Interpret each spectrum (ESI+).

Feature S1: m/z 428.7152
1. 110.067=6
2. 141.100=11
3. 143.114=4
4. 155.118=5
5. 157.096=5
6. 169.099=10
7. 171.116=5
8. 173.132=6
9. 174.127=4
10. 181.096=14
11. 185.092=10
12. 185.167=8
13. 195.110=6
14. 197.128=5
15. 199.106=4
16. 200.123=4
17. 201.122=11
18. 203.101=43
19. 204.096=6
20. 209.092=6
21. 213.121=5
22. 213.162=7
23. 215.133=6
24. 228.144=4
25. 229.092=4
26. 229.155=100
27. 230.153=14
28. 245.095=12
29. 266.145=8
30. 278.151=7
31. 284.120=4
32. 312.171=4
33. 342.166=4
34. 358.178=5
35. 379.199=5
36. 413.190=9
Low-mass fragments fit 173.132 C13H17+, 171.116 C13H15+, 155.118 C8H15N2O+. Elutes at 2.7 min.

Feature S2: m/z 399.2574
1. 110.047=6
2. 110.074=11
3. 114.066=11 C4H8N3O+
4. 120.085=6
5. 129.103=14
6. 136.074=12 C8H10NO+
7. 141.104=12
8. 143.116=11 C7H15N2O+
9. 152.004=6
10. 157.135=16
11. 159.108=8
12. 169.053=7
13. 173.079=9 C8H13O4+
14. 184.079=6
15. 185.063=6
16. 187.111=8 C13H15O+
17. 192.075=5 C9H10N3O2+
18. 211.142=6 C11H19N2O2+
19. 213.119=10 C5H17N4O5+
20. 213.161=6
21. 215.139=100 C10H19N2O3+
22. 216.142=16
23. 220.101=6
24. 223.105=7 C11H15N2O3+
25. 226.155=6
26. 227.164=6 C13H23O3+
27. 229.117=15 C10H17N2O4+
28. 229.152=63 C11H21N2O3+
29. 230.157=9
30. 237.121=6 C12H17N2O3+
31. 241.095=6
32. 253.095=7
33. 257.101=6
34. 269.117=8
35. 272.166=7
36. 380.228=6
Tentative composition C19H35N4O5+. The call may need more than this one scan. Elutes at 2.6 min.

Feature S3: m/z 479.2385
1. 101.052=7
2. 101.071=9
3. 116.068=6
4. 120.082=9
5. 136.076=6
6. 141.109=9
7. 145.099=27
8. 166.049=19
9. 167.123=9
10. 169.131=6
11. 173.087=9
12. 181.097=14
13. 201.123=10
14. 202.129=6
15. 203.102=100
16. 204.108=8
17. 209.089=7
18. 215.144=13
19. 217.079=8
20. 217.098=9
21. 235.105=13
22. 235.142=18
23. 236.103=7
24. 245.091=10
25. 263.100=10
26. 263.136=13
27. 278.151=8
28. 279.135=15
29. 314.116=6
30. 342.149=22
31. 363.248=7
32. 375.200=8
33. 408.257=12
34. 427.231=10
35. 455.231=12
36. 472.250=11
Low-mass fragments fit 136.076 C8H10NO+, 101.071 C4H9N2O+. Elutes at 2.7 min.

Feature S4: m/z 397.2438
1. 110.058=3
2. 183.094=3
3. 183.150=30
4. 184.150=7
5. 187.107=100 C8H15N2O3+
6. 188.108=11
7. 189.111=3
8. 211.140=7 C6H19N4O4+
9. 272.103=4
Tentative composition C19H33N4O5+. Elutes at 2.1 min.
Possible structures for C19H32N4O5 [M+H]+ (probability): CCC(C)C(NC(=O)C1CCCN1)C(=O)N1CCCC1C(=O)NC(C)C(=O)O (in silico), p=8%; CC(C)CC(NC(=O)C1CCCN1)C(=O)N1CCCC1C(=O)NC(C)C(=O)O (in silico), p=3%; not listed, p=89%

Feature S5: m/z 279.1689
1. 95.058=3
2. 103.055=15 C8H7+
3. 105.068=4
4. 108.037=7
5. 110.074=4
6. 114.068=4
7. 120.051=6
8. 120.080=100 C8H10N+
9. 121.082=14
10. 124.086=8
11. 129.103=3
12. 130.063=4
13. 131.053=4
14. 137.067=3
15. 141.075=4
16. 149.023=24 C8H5O3+
17. 156.003=4
18. 167.079=5
19. 173.128=6 C8H17N2O2+
20. 191.084=4
21. 204.043=20
22. 204.152=3
23. 205.052=3
24. 218.106=3
25. 220.140=3
26. 233.122=4
27. 239.117=4
28. 255.146=3
Likely formula C15H22N2O3 ([M+H]+, ion C15H23N2O3+). Elutes at 2.8 min.

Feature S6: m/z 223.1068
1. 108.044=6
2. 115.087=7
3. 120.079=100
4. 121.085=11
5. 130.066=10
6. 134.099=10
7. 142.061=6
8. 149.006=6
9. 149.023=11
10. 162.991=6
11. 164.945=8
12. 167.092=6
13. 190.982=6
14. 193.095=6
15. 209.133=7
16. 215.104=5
The ion is C11H15N2O3+. A better scan would help confirm this. Elutes at 0.9 min.

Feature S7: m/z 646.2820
1. 120.079=5 C8H10N+
2. 167.081=5 C8H11N2O2+
3. 177.101=15 C10H13N2O+
4. 184.108=4
5. 205.096=12 C11H13N2O2+
6. 212.105=5 C14H14NO+
7. 231.096=59
8. 232.101=8
9. 319.138=12
10. 328.149=100
11. 329.151=23
12. 408.140=9
13. 416.184=3
14. 442.161=3
15. 442.197=6
Tentative composition C29H40N7O10+. Elutes at 2.7 min.
Possible structures for C29H39N7O10 [M+H]+ (probability): NCC(=O)NC(CC(N)=O)C(=O)NC(Cc1ccccc1)C(=O)N1CCCC1C(=O)N1CCCC1C(=O)NC(CC(=O)O)C(=O)O (in silico), p=12%; not listed, p=88%

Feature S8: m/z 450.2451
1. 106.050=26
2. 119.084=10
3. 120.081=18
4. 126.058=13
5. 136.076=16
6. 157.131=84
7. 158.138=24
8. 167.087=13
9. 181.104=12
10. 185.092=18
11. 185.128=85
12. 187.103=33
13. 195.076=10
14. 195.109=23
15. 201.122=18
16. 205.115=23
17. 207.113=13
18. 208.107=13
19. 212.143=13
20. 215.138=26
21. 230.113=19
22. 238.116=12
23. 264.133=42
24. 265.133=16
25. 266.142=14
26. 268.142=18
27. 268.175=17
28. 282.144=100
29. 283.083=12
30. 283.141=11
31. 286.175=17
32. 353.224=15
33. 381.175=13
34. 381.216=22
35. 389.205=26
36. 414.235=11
Low-mass fragments fit 136.076 C8H10NO+, 120.081 C8H10N+, 106.050 C3H8NO3+. Possible markers: 136.076 (tyrosine immonium), 120.081 (phenylalanine immonium). Elutes at 2.8 min.

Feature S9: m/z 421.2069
1. 102.051=3
2. 110.072=4
3. 114.046=4
4. 120.050=4
5. 120.081=54
6. 121.086=5
7. 141.099=3
8. 143.118=4 C7H15N2O+
9. 159.112=4 C7H15N2O2+
10. 173.120=6
11. 191.054=3
12. 191.118=13 C11H15N2O+
13. 192.124=3
14. 194.068=3
15. 198.132=3
16. 199.055=3
17. 203.048=4
18. 203.102=100 C8H15N2O4+
19. 204.108=11
20. 212.138=3
21. 217.070=3
22. 219.113=6 C12H15N2O2+
23. 231.126=4
24. 237.140=3
25. 242.092=3
26. 274.142=3
27. 311.080=3
28. 319.131=3
Tentative composition C20H29N4O6+. Elutes at 1.1 min.

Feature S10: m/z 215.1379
1. 97.071=5
2. 115.087=6 C5H11N2O+
3. 116.070=100 C5H10NO2+ (loss of C5H9NO)
4. 117.072=8
5. 123.073=5
6. 125.069=28 C6H9N2O+ (loss of C4H10O2)
7. 127.086=10 C6H11N2O+ (loss of C4H8O2)
8. 130.056=5
9. 139.044=6
10. 175.019=5
11. 177.080=6
12. 178.056=8
13. 198.110=5
14. 198.131=5
15. 198.873=5
16. 213.112=6
Likely formula C10H18N2O3 ([M+H]+, ion C10H19N2O3+). Likely class: Carboxylic acids and derivatives. Elutes at 0.4 min.

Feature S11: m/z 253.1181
1. 98.060=7 C5H8NO+
2. 103.055=6
3. 110.072=5
4. 119.047=5
5. 120.080=34 C8H10N+
6. 121.076=6 C7H9N2+
7. 123.037=4
8. 125.070=14 C6H9N2O+
9. 136.072=18
10. 165.053=4 C9H9O3+ (loss of C3H8N2O)
11. 167.117=23 C9H15N2O+ (loss of C3H2O3)
12. 168.126=4
13. 182.082=3
14. 194.128=5
15. 195.113=100 C10H15N2O2+ (loss of C2H2O2)
16. 196.119=19 C10H16N2O2+•
Tentative composition C12H17N2O4+. Elutes at 0.5 min.
Possible structures for C12H16N2O4 [M+H]+ (probability): CC(N)C(=O)NC(Cc1ccc(O)cc1)C(=O)O, p=10%; not listed, p=90%

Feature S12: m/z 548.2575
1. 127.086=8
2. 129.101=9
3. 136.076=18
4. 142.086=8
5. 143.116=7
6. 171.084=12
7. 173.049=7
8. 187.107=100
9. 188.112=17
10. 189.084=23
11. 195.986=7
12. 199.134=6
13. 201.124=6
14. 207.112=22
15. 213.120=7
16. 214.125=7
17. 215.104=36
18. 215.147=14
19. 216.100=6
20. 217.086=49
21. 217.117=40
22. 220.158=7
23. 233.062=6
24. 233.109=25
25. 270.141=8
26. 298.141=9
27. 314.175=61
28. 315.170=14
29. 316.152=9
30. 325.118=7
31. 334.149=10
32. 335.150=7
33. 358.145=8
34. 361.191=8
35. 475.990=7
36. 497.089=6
Low-mass fragments fit 142.086 C7H12NO2+, 136.076 C8H10NO+. Possible markers: 136.076 (tyrosine immonium). Elutes at 2.1 min.

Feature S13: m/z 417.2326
1. 116.075=4
2. 118.086=7 C5H12NO2+
3. 141.102=4 C7H13N2O+
4. 143.115=4
5. 156.102=14 C8H14NO2+
6. 173.127=4
7. 183.112=6 C9H15N2O2+
8. 189.121=8 C8H17N2O3+
9. 201.122=100 C9H17N2O3+
10. 202.127=9
11. 215.137=3
12. 229.116=13 C10H17N2O4+
Tentative composition C18H33N4O7+. Elutes at 2.7 min.

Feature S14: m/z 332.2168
1. 95.077=5
2. 101.071=12 C4H9N2O+
3. 110.097=7 C7H12N+
4. 112.062=6
5. 120.081=8 C8H10N+
6. 128.087=6
7. 128.104=8
8. 129.105=14
9. 132.105=6
10. 138.091=7 C8H12NO+
11. 143.121=4
12. 149.060=6 C9H9O2+
13. 155.117=12 C8H15N2O+
14. 156.080=7 C11H10N+
15. 173.128=100 C8H17N2O2+
16. 174.109=6
17. 175.080=7
18. 175.132=5
19. 176.075=5
20. 181.097=4
21. 186.129=6
22. 187.141=8
23. 191.121=4
24. 210.113=5
25. 240.102=4
26. 316.160=5
Likely formula C15H29N3O5 ([M+H]+, ion C15H30N3O5+). Elutes at 2.2 min.
Possible structures for C15H29N3O5 [M+H]+ (probability): Ser-Ile-Ile, CCC(C)C(NC(=O)C(NC(=O)C(N)CO)C(C)CC)C(=O)O, p=16%; Thr-Val-Leu, CC(C)CC(NC(=O)C(NC(=O)C(N)C(C)O)C(C)C)C(=O)O, p=15%; Ser-Leu-Leu, CC(C)CC(NC(=O)C(CC(C)C)NC(=O)C(N)CO)C(=O)O, p=9%; Ser-Ile-Leu, CCC(C)C(NC(=O)C(N)CO)C(=O)NC(CC(C)C)C(=O)O, p=6%; Ser-Leu-Ile, CCC(C)C(NC(=O)C(CC(C)C)NC(=O)C(N)CO)C(=O)O, p=6%; not listed, p=48%

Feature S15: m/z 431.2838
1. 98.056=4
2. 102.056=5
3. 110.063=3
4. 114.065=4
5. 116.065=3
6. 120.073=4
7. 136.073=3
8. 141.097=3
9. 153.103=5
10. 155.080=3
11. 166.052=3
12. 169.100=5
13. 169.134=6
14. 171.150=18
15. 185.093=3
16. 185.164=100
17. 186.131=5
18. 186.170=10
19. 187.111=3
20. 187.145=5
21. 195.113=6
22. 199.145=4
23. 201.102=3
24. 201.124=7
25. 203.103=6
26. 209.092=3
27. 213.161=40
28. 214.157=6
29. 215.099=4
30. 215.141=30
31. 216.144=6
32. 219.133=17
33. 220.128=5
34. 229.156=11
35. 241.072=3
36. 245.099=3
Low-mass fragments fit 169.134 C9H17N2O+, 169.100 C13H13+. Elutes at 2.5 min.

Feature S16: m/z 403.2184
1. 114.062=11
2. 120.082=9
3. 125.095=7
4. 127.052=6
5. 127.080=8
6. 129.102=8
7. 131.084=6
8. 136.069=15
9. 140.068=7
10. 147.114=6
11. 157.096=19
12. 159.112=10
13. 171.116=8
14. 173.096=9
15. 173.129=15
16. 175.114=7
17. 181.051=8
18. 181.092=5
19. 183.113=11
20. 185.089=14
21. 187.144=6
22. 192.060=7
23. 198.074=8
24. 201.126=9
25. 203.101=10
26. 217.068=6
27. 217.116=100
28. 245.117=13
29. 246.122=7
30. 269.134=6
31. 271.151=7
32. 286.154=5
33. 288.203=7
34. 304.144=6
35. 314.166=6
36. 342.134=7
Low-mass fragments fit 171.116 C13H15+, 129.102 C6H13N2O+. Elutes at 0.5 min.

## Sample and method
Source given for the study: animalia
Mass spectrometer: maXis
Preparation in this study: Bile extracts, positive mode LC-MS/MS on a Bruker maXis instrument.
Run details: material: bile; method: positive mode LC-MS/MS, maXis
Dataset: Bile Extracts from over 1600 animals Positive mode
Tags: Bile Acids, Animals, Bile Salts
